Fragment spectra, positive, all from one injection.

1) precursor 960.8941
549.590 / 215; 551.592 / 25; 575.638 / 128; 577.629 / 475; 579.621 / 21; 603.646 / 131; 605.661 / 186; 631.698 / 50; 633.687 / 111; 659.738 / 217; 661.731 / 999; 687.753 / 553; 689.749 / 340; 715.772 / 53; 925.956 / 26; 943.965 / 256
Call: Best ion formula, uncertain: C61H118NO6+. tR 1814 s.

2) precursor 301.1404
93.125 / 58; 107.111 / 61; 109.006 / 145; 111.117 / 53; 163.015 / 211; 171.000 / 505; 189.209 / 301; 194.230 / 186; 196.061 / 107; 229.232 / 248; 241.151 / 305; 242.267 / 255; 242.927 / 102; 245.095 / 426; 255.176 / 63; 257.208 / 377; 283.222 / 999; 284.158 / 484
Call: The ion is C16H22NaO4+. Another ion of the same compound would help confirm this. Much of the strong signal is not assigned to this ion. tR 1815 s.

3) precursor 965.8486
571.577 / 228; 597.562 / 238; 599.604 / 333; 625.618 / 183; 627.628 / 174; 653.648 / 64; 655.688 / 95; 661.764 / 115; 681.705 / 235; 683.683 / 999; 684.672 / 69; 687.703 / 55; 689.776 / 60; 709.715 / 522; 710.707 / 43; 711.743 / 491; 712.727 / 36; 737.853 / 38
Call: The ion is C61H114NaO6+. This scan alone may not settle the call. tR 1818 s.

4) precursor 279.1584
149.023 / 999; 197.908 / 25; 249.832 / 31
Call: Ion C16H23O4+, likely [M+H]+ of C16H22O4; structure open. Class: Benzene and substituted derivatives. Confidence 0.77. tR 1822 s.
Possible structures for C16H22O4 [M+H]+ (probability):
- Dibutyl phthalate, CCCCOC(=O)c1ccccc1C(=O)OCCCC: 0.27
- Octyl hydrogen phthalate, CCCCCCCCOC(=O)c1ccccc1C(=O)O: 0.07
- Diisobutyl phthalate, CC(C)COC(=O)c1ccccc1C(=O)OCC(C)C: 0.06
- something else: 0.60
Assigned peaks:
- 149.023 C8H5O3+ (loss of C8H18O)

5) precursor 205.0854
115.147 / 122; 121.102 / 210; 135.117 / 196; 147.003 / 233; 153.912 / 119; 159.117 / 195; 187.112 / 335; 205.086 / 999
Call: The ion is C12H13O3+. This scan alone may not settle the call. tR 1825 s.

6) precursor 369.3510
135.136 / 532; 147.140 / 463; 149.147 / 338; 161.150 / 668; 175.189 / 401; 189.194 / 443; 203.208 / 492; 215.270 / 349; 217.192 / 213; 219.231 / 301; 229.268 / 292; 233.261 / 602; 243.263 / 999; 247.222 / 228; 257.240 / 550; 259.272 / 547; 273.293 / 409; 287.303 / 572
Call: The ion is C27H45+. This scan alone may not settle the call. Much of the strong signal is not assigned to this ion. tR 1829 s.

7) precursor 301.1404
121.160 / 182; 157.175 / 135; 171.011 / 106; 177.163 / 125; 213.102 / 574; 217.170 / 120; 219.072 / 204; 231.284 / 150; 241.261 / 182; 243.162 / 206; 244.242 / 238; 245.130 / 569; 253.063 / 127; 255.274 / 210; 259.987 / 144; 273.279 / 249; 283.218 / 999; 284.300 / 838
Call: The ion is C16H22NaO4+. Another ion of the same compound would help confirm this. Much of the strong signal is not assigned to this ion. tR 1833 s.

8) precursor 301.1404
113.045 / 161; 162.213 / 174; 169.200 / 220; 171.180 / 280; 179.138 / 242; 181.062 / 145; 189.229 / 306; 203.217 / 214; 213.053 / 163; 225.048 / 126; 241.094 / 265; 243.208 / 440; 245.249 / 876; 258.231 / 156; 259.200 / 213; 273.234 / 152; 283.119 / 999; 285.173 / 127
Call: Best ion formula, uncertain: C16H22NaO4+. This scan alone may not settle the call. Much of the strong signal is not assigned to this ion. tR 1841 s.

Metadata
Species: Homo sapiens
Mass spectrometer: LTQ Orbitrap Velos
This injection: method: lipidomics LC-MS/MS positive mode, LTQ Orbitrap Velos; extract: chloroform/methanol lipid phase (MPLEx); treatment: Ebola virus infection; time: 72 h; material: hepatocarcinoma cell line cells
Title: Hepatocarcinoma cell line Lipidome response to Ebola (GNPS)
Tags: omics, lipidomics, Ebola
